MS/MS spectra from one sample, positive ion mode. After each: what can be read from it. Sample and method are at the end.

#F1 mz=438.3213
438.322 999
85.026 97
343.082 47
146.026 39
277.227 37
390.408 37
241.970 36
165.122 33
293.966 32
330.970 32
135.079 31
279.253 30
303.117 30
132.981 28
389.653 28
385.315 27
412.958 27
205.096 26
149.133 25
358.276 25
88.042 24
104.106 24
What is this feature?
Best ion formula, uncertain: C25H44NO5+. RT = 7.5 min

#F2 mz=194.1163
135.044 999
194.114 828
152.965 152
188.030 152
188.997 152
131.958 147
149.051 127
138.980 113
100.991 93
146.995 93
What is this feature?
Candidate ion formulas, none certain: C11H16NO2+ (26% of fragment height). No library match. RT = 7.8 min

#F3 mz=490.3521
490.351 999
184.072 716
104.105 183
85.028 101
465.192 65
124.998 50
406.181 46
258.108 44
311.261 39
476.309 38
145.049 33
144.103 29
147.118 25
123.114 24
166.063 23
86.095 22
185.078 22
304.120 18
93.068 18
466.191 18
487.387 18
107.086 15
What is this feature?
Small ions: 104.105 C5H14NO+, 85.028 C4H5O2+. Formula: undetermined. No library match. RT = 8.0 min

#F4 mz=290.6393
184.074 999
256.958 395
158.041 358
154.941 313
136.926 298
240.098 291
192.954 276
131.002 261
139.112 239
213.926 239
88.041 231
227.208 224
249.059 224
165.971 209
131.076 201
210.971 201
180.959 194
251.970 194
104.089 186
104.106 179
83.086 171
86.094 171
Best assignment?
Small ions: 83.086 C6H11+. Formula: undetermined. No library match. RT = 7.9 min

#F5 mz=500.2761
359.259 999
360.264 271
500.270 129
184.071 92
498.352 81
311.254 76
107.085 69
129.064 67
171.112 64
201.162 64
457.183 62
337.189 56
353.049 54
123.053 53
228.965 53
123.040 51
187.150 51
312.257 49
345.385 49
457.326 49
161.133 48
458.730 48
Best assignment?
Best ion formula, uncertain: C25H43NO7P+. RT = 7.7 min

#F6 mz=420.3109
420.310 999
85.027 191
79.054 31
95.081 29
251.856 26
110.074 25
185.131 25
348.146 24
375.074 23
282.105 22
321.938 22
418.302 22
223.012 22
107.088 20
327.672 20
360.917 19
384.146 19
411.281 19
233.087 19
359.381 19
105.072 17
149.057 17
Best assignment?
Best ion formula, uncertain: C25H42NO4+. RT = 7.7 min

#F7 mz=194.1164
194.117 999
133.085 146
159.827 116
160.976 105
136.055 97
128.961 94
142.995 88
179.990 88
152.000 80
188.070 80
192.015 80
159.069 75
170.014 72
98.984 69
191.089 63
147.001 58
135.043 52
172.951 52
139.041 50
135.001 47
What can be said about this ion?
Best ion formula, uncertain: C11H16NO2+. This scan alone may not settle the call. RT = 7.7 min

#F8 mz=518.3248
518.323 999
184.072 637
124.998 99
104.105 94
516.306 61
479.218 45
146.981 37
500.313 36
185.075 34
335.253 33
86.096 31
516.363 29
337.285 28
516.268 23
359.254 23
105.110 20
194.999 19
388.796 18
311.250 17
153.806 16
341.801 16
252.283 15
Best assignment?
Likely formula C26H48NO7P ([M+H]+, ion C26H49NO7P+). Class: Glycerophospholipids. Estimated probability 0.91. RT = 7.8 min.
Annotated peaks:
  86.096 C5H12N+
  124.998 C2H6O4P+
  184.072 C5H15NO4P+
  500.313 C26H47NO6P+ (H2O lost)
  518.323 C26H49NO7P+ (precursor)

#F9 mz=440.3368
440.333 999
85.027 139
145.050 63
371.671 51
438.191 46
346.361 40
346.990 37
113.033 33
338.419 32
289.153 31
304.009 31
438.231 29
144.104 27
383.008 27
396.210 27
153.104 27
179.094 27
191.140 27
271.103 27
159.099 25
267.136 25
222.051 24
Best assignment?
Best ion formula, uncertain: C25H46NO5+. RT = 7.8 min

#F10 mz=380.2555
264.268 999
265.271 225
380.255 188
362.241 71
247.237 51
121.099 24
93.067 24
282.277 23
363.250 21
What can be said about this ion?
Ion formula C18H39NO5P+; adduct and structure open. RT = 7.6 min

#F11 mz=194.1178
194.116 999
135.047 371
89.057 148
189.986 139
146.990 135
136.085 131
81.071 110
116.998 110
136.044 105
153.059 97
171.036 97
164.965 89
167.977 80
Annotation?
Best ion formula, uncertain: C11H16NO2+. This scan alone may not settle the call. RT = 8.0 min

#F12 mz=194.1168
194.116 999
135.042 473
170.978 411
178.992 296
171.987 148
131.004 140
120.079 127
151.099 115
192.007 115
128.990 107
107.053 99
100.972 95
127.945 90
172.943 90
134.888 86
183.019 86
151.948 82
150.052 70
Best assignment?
Likely formula C11H15NO2 ([M+H]+, ion C11H16NO2+). RT = 7.8 min

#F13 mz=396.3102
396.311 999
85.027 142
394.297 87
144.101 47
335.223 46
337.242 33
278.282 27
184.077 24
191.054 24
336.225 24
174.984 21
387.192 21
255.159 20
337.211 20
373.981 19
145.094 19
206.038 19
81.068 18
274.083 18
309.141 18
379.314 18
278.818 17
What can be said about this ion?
Ion formula C23H42NO4+; adduct and structure open. RT = 8.0 min

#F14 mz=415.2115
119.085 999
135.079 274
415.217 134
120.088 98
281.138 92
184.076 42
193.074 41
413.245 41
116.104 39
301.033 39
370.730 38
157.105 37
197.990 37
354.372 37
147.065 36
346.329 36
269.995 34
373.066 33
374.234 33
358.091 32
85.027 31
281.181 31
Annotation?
Likely formula C24H30O6 ([M+H]+, ion C24H31O6+). Estimated probability 0.80. RT = 7.6 min.
Annotated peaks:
  119.085 C9H11+
  135.079 C9H11O+

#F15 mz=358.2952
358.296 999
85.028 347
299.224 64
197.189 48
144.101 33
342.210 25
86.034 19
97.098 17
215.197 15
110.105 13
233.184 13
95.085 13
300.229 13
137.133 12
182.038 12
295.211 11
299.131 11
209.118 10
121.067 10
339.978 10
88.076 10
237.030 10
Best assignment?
Candidate ion formulas, none certain: C20H40NO4+ (47% of fragment height). Assuming C20H40NO4+: main product ions: 215.197 C13H27O2+, 197.189 C13H25O+, 144.101 C7H14NO2+, 85.028 C4H5O2+. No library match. RT = 7.6 min

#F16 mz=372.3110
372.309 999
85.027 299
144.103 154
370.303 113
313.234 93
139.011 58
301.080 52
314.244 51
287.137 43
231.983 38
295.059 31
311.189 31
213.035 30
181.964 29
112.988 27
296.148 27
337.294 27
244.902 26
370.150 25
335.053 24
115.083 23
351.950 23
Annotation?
Ion formula C21H42NO4+; adduct and structure open. RT = 7.9 min

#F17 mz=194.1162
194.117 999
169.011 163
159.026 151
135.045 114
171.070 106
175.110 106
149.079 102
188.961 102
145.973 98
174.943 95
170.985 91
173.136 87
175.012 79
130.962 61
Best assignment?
Best ion formula, uncertain: C11H16NO2+. This scan alone may not settle the call. RT = 8.0 min

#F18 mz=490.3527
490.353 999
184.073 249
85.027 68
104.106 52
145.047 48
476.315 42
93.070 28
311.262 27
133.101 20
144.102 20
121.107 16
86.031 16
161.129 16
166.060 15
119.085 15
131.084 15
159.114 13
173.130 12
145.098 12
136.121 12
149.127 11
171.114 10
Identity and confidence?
Small ions: 144.102 C7H14NO2+, 119.085 C9H11+, 104.106 C5H14NO+, 93.070 C7H9+, 85.027 C4H5O2+. Formula: undetermined. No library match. RT = 8.0 min

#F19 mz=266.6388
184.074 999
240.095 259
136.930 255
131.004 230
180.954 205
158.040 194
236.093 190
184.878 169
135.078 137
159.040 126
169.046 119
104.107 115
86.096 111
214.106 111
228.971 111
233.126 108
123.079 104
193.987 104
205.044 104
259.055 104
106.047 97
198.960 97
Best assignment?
Formula: undetermined. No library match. RT = 7.9 min

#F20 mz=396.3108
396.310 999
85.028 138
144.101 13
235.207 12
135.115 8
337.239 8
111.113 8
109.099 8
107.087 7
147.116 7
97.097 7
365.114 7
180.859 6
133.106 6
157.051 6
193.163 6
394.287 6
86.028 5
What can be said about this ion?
Ion formula C23H42NO4+; adduct and structure open. This scan alone may not settle the call. Estimated probability 0.95. RT = 7.8 min.
Annotated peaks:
  85.028 C4H5O2+
  135.115 C10H15+
  144.101 C7H14NO2+
  147.116 C11H15+
  396.310 C23H42NO4+ (precursor)

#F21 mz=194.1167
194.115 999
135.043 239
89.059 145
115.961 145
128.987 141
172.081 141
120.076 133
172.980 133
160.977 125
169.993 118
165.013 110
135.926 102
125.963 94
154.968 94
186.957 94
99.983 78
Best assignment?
Best ion formula, uncertain: C11H16NO2+. RT = 7.6 min

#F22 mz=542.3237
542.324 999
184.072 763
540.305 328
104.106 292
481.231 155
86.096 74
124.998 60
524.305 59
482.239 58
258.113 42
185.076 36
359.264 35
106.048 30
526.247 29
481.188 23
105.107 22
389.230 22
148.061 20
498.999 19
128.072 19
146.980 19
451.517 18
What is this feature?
Probably LPC 20:5, C28H48NO7P, as [M+H]+. Estimated probability 0.77. RT = 7.9 min.
Annotated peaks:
  86.096 C5H12N+
  104.106 C5H14NO+
  124.998 C2H6O4P+
  184.072 C5H15NO4P+
  542.324 C28H49NO7P+ (precursor)

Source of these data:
Source: Mus musculus
Instrument: maXis
Sample metadata: health: autism spectrum disorder model
Data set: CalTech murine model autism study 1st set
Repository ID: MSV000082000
